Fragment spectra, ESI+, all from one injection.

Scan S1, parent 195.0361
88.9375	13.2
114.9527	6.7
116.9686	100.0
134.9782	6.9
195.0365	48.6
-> Reads as inorganic or metal-containing ion. Estimated probability 0.80. Retention time: 3.6 min.

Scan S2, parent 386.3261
81.0709	46.0 C6H9+
95.0863	48.1 C7H11+
121.0978	31.6
131.0859	53.1 C10H11+
163.1461	47.6
173.1328	83.2 C13H17+
175.1483	49.0 C13H19+
192.1498	29.0
209.1523	44.8 C13H21O2+
209.1801	39.7
228.1971	93.6 C13H26NO2+
244.1906	100.0 C13H26NO3+
325.3231	29.5
327.0767	35.5
-> Ion formula probably C22H44NO4+. This ion alone may not settle the call. Estimated probability 0.71. Retention time: 3.2 min.

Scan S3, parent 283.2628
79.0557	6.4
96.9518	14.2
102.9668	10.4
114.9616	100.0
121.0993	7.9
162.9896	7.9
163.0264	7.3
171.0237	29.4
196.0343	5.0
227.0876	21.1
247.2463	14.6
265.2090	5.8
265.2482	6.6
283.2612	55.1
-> Ion formula probably C18H35O2+. This scan alone may not settle the call. Some main peaks are unassigned, so the spectrum may be mixed. Retention time: 3.2 min.

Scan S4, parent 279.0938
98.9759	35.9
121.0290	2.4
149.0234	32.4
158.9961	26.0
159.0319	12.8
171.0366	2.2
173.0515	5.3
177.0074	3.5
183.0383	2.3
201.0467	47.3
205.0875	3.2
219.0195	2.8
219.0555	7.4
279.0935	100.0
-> Triphenylphosphine oxide, O=P(c1ccccc1)(c1ccccc1)c1ccccc1 or a close isomer (C18H15OP, [M+H]+). Retention time: 3.6 min.

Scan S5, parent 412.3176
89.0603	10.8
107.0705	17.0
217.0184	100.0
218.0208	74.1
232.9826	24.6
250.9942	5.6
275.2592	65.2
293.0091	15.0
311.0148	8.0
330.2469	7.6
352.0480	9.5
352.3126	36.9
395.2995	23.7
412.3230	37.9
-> Low-mass fragments fit 107.0705 C4H11O3+, 89.0603 C4H9O2+. Retention time: 3.2 min.

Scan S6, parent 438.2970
112.9995	14.0 CH6O4P+
133.0858	4.9
169.0260	86.9 C4H10O5P+
239.1487	17.5
421.2713	100.0 C21H42O6P+ (loss of NH3)
421.3559	11.7
438.2971	16.3 C21H45NO6P+ precursor
-> Ion formula probably C21H45NO6P+. The call may need more than this one scan. Estimated probability 0.76. Retention time: 3.4 min.

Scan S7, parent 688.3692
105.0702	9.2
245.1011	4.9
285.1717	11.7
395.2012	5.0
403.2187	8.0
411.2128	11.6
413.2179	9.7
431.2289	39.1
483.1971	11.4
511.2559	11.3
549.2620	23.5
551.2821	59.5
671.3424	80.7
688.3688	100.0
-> Mass differences fit NH3 to 671.3424. Low-mass fragments fit 105.0702 C8H9+. Retention time: 3.8 min.

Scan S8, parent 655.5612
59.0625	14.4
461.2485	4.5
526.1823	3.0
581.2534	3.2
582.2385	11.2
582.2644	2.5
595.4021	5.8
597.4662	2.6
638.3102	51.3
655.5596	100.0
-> Ion formula probably C38H75N2O6+. This ion alone may not settle the call. Retention time: 3.3 min.

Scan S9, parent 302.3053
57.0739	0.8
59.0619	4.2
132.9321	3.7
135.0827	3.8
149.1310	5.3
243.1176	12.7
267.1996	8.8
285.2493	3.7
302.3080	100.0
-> Ion formula probably C18H40NO2+. Retention time: 3.3 min.

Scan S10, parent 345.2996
57.0718	5.2
71.0876	5.0
95.0850	5.7 C7H11+
109.1018	5.9 C8H13+
123.1174	4.4 C9H15+
253.2518	35.4 C17H33O+ (loss of C3H8O3)
271.2612	4.4 C17H35O2+ (loss of C3H6O2)
283.2605	7.4
327.2134	5.3
327.2898	100.0 C20H39O3+ (loss of H2O)
328.0829	27.3
345.2971	28.3 C20H41O4+ precursor
-> A weak lead: MG 17:0, C20H40O4, [M+H]+. Estimated probability 0.61. Retention time: 3.2 min.

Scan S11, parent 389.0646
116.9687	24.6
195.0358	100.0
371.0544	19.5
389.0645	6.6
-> The ion at 195.0358 would be the monomer if this is a proton-bound dimer. Mass differences fit H2O to 371.0544. Retention time: 3.4 min.

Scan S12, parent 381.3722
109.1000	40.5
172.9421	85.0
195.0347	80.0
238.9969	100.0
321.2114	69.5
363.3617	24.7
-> Ion formula probably C25H49O2+. This scan alone may not settle the call. Retention time: 3.4 min.

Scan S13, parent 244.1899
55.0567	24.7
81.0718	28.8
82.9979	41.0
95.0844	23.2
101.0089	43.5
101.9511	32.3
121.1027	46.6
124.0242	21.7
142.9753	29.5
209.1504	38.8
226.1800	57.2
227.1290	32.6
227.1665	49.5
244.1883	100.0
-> Mass differences fit H2O to 226.1800. Retention time: 3.2 min.

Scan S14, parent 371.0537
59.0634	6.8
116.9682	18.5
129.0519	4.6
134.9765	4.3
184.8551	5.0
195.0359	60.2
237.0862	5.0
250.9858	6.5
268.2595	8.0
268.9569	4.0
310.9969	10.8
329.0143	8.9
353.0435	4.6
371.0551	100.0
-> Reads as metal adduct ion. This scan alone may not settle the call. Estimated probability 0.75. Retention time: 3.3 min.

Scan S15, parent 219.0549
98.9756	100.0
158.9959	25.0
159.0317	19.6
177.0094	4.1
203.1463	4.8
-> Reads as metal adduct ion. Estimated probability 0.60. Retention time: 3.5 min.

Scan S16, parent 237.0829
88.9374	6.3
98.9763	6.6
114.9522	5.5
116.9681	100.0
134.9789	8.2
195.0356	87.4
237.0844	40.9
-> Reads as calcium adduct ion (CaC8H21O3S+). Estimated probability 0.93. Retention time: 3.5 min.

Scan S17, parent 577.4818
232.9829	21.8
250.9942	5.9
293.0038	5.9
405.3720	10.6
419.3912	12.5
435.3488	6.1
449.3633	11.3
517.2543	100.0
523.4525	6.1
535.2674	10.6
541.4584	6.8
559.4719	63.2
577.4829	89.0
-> Ion formula probably C36H65O5+. This scan alone may not settle the call. Retention time: 3.4 min.

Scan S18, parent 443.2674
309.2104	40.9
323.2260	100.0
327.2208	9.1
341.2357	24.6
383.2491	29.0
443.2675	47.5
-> Mass differences fit C2H4O2 to 383.2491. Candidate ion formulas, none certain: C29H35N2O2+ (score 0.09, explains 92%). Retention time: 3.3 min.

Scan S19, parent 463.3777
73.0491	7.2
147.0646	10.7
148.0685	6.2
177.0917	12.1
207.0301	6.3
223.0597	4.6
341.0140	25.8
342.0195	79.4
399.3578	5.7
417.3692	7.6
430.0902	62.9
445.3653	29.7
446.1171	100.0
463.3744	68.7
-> The ion is C29H51O4+. This scan alone may not settle the call. Some main peaks are unassigned, so the spectrum may be mixed. Retention time: 3.5 min.

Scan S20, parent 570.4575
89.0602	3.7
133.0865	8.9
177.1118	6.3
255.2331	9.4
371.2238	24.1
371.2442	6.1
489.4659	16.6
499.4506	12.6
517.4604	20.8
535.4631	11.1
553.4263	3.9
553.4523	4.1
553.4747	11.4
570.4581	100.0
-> Ion formula probably C29H64NO9+. The call may need more than this one scan. Retention time: 3.7 min.

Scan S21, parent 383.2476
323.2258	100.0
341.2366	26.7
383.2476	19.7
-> Mass differences fit C2H2O to 341.2366, C2H4O2 to 323.2258. Candidate ion formulas, none certain: C19H35N4O2S+ (score 0.12, explains 96%). Retention time: 3.3 min.

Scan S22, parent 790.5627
184.0725	15.5 C5H15NO4P+
650.4379	0.8 C33H65NO9P+
690.4711	1.3 C36H69NO9P+
772.5463	15.9 C42H79NO9P+ (loss of H2O)
790.5528	100.0 C42H81NO10P+ precursor
-> Ion formula probably C42H81NO10P+. Likely class: Glycerophospholipids. Estimated probability 0.90. Retention time: 3.7 min.

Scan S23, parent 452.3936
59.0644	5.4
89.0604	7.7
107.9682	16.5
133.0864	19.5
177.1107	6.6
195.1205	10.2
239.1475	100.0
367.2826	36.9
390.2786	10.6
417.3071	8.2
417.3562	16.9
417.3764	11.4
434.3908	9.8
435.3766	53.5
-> Mass differences fit H2O + NH3 to 417.3562. Low-mass fragments fit 89.0604 C4H9O2+. Retention time: 3.2 min.

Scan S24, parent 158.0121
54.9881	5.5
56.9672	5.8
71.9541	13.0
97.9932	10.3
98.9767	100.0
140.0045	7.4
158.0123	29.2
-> Reads as inorganic or metal-containing ion. Estimated probability 0.80. Retention time: 3.4 min.

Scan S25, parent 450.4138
59.0617	8.4
89.0607	8.1
133.0864	6.8
151.0965	17.6 C6H15O4+
347.3154	100.0 C20H43O4+
415.3607	4.9
433.2050	5.3
433.3868	34.2 C25H53O5+ (loss of NH3)
450.4158	30.4 C25H56NO5+ precursor
-> Ion formula probably C25H56NO5+. Estimated probability 0.61. Retention time: 3.9 min.

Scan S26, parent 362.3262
57.0724	5.0
71.0866	4.8 C5H11+
95.0862	4.6 C7H11+
253.2525	27.8 C17H33O+
271.2635	6.0 C17H35O2+ (loss of C3H9NO2)
283.2631	5.8 C18H35O2+ (loss of C2H9NO2)
327.2902	100.0 C20H39O3+ (loss of H2O + NH3)
345.3007	52.6 C20H41O4+ (loss of NH3)
362.3285	7.1 C20H44NO4+ precursor
-> Likely the lipid MG 17:0 (C20H40O4, [M+NH4]+). Estimated probability 0.83. Retention time: 3.3 min.

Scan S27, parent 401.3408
59.0629	3.2
109.1012	3.7 C8H13+
121.0653	1.7 C8H9O+
127.1081	1.4
149.0947	1.4
177.1261	3.0 C12H17O+
240.2294	3.6
289.0695	2.7
341.0962	2.1
365.3156	3.6
365.3435	3.0
383.3289	21.0 C27H43O+ (loss of H2O)
384.2686	1.7
401.3403	100.0 C27H45O2+ precursor
-> Ion C27H45O2+, likely [M+H]+ of C27H44O2; structure open. Estimated probability 0.78. Retention time: 3.8 min.
Ranked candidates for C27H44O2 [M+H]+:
  alfacalcidol, C=C1C(=CC=C2CCCC3(C)C2CCC3C(C)CCCC(C)C)CC(O)CC1O, p=27%
  cholesta-5,7-dien-3beta,25-diol, CC(CCCC(C)(C)O)C1CCC2C3=CC=C4CC(O)CCC4(C)C3CCC21C, p=5%
  25-epoxycholesterol, CC(CCC1OC1(C)C)C1CCC2C3CC=C4CC(O)CCC4(C)C3CCC12C, p=5%
  7-Dehydrocholesterol 5,6-oxide, CC(C)CCCC(C)C1CCC2C3=CC4OC45CC(O)CCC5(C)C3CCC21C, p=5%
  not listed, p=58%

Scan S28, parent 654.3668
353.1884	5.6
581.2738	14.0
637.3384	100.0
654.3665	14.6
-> Mass differences fit NH3 to 637.3384. Candidate ion formulas, none certain: C28H57NNaO14+ (score 0.17, explains 100%). Retention time: 3.5 min.

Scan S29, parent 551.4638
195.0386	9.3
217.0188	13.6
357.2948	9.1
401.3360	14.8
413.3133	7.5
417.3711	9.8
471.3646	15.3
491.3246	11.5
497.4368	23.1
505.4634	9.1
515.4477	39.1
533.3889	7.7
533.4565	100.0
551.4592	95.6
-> Mass differences fit H2O to 533.4565. Candidate ion formulas, none certain: C34H63O5+ (score 0.84, explains 49%). Top candidate: [M+H]+ of C34H62O5. Under C34H63O5+: main product ions: 533.4565 C34H61O4+, 515.4477 C34H59O3+, 505.4634 C33H61O3+, 497.4368 C34H57O2+, 417.3711 C28H49O2+. Retention time: 3.3 min.

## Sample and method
Organism: Homo sapiens
Material: fasted plasma
Clinical group: bipolar disorder
Method: positive mode QTOF
Dataset: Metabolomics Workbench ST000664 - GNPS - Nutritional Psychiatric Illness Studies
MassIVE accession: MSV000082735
